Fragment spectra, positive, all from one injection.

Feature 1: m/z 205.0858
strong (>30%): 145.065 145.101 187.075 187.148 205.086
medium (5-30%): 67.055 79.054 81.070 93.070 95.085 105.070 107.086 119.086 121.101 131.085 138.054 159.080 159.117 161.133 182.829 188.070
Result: Ion formula C12H13O3+; adduct and structure open. This scan alone may not settle the call. Retention time: 197 s.
Peaks: 205.086: C12H13O3+ precursor; 187.075: C12H11O2+; 159.080: C11H11O+; 145.065: C10H9O+; 131.085: C10H11+; 121.101: C9H13+; 119.086: C9H11+; 107.086: C8H11+; 105.070: C8H9+; 93.070: C7H9+; 81.070: C6H9+; 79.054: C6H7+; 67.055: C5H7+

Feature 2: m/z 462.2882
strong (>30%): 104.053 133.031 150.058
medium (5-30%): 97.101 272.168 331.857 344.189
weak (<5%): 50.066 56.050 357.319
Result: Ranked ion formulas (unconfirmed): C23H44NO6S+, score 0.62. The first would be C23H43NO6S as [M+H]+. Assuming C23H44NO6S+: main product ions: 344.189 C17H30NO4S+, 272.168 C14H26NO2S+, 150.058 C5H12NO2S+, 133.031 C5H9O2S+, 104.053 C4H10NS+, 97.101 C7H13+, 56.050 C3H6N+. Retention time: 211 s.

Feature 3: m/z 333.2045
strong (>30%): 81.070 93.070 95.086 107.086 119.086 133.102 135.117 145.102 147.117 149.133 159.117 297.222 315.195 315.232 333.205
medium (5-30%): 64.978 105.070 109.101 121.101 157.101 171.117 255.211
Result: Best ion formula, uncertain: C20H29O4+. Retention time: 237 s.
Peaks: 333.205: C20H29O4+ precursor; 315.195: C20H27O3+; 255.211: C19H27+; 171.117: C13H15+; 159.117: C12H15+; 157.101: C12H13+; 149.133: C11H17+; 147.117: C11H15+; 145.102: C11H13+; 135.117: C10H15+; 133.102: C10H13+; 121.101: C9H13+; 119.086: C9H11+; 109.101: C8H13+; 107.086: C8H11+; 105.070: C8H9+; 95.086: C7H11+; 93.070: C7H9+; 81.070: C6H9+

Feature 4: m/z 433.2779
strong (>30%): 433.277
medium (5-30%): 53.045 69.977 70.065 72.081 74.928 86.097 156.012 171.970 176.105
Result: Best ion formula, uncertain: C21H38N4NaO4+. Retention time: 160 s.
Peaks: 433.277: C21H38N4NaO4+ precursor; 176.105: C9H15NNaO+; 86.097: C5H12N+; 72.081: C4H10N+; 70.065: C4H8N+

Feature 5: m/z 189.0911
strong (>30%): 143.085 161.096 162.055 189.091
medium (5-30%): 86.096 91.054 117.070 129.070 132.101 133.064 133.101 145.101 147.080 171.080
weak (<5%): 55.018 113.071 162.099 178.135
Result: Neutral losses: H2O to 171.080, CO to 161.096, CH2O2 to 143.085. Low-mass fragments fit 145.101 C11H13+, 143.085 C11H11+, 133.101 C10H13+, 129.070 C10H9+, 117.070 C9H9+, 91.054 C7H7+, 86.096 C5H12N+. Retention time: 165 s.

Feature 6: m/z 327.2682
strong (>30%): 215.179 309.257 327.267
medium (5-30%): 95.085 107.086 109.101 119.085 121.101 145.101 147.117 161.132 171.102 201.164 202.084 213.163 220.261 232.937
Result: Ion formula C23H35O+; adduct and structure open. This scan alone may not settle the call. Retention time: 309 s.
Peaks: 327.267: C23H35O+ precursor; 309.257: C23H33+; 215.179: C16H23+; 201.164: C15H21+; 161.132: C12H17+; 147.117: C11H15+; 145.101: C11H13+; 121.101: C9H13+; 119.085: C9H11+; 109.101: C8H13+; 107.086: C8H11+; 95.085: C7H11+

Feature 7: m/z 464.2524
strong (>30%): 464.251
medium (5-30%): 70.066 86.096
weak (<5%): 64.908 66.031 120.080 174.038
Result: Likely formula C25H35N3O4 ([M+Na]+, ion C25H35N3NaO4+). Another ion of the same compound would help confirm this. Retention time: 167 s.
Peaks: 464.251: C25H35N3NaO4+ precursor; 120.080: C8H10N+; 86.096: C5H12N+; 70.066: C4H8N+; 66.031: C2H5NNa+

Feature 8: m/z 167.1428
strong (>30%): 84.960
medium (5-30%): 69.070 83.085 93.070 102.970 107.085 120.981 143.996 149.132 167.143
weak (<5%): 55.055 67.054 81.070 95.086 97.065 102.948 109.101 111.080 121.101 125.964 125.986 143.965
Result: Ion formula C11H19O+; adduct and structure open. Some main peaks are unassigned, so the spectrum may be mixed. Retention time: 273 s.

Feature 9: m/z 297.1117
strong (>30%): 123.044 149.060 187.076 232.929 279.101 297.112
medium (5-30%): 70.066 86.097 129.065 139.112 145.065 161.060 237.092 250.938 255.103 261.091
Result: The ion at 149.060 would be the monomer if this is a proton-bound dimer. Neutral losses: H2O to 279.101, 2 H2O to 261.091. Low-mass fragments fit 139.112 C9H15O+, 129.065 C5H9N2O2+, 123.044 C7H7O2+, 86.097 C5H12N+. Ranked ion formulas (unconfirmed): C11H17N6O2S+, score 0.37. Retention time: 162 s.

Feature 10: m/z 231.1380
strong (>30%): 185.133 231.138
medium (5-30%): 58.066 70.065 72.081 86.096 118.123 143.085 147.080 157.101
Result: Neutral losses: CH2O2 to 185.133. Low-mass fragments fit 157.101 C12H13+, 143.085 C11H11+, 86.096 C5H12N+, 72.081 C4H10N+, 70.065 C4H8N+, 58.066 C3H8N+. Retention time: 180 s.

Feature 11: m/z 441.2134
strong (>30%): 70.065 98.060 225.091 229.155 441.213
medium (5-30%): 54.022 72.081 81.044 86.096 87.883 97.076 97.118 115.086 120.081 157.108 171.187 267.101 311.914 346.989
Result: Likely formula C23H28N4O5 ([M+H]+, ion C23H29N4O5+). This scan alone may not settle the call. Retention time: 185 s.
Peaks: 441.213: C23H29N4O5+ precursor; 267.101: C17H15O3+; 229.155: C11H21N2O3+; 225.091: C15H13O2+; 157.108: C6H13N4O+; 120.081: C8H10N+; 115.086: C5H11N2O+; 98.060: C5H8NO+; 97.076: C5H9N2+; 86.096: C5H12N+; 81.044: C4H5N2+; 72.081: C4H10N+; 70.065: C4H8N+

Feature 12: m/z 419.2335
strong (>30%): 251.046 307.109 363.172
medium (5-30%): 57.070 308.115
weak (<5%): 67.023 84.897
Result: [M+H]+ of C24H35O4P; a weak lead is CC(C)(C)c1ccc(OP(=O)(O)Oc2ccccc2C(C)(C)C)c(C(C)(C)C)c1 or something close to it. Class: Organic phosphoric acids and derivatives. Retention time: 474 s.
Possible structures for C24H35O4P [M+H]+ (probability): CC(C)(C)c1ccc(OP(=O)(O)Oc2ccccc2C(C)(C)C)c(C(C)(C)C)c1, p=0.22; CC(C)(C)c1ccc(OP(=O)(O)Oc2ccc(C(C)(C)C)cc2C(C)(C)C)cc1 (in silico), p=0.05; not listed, p=0.73
Peaks: 363.172: C20H28O4P+; 307.109: C16H20O4P+; 251.046: C12H12O4P+; 57.070: C4H9+

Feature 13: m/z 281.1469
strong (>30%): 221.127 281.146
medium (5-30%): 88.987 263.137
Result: Likely formula C12H22N2O4 ([M+Na]+, ion C12H22N2NaO4+). Retention time: 185 s.

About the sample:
Sample origin: Rattus
MS platform: Q Exactive
Preparation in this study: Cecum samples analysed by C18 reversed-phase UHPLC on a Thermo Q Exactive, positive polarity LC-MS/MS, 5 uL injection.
Material: cecum
Method: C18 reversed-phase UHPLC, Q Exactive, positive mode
Study: SEED - Rat Cecum
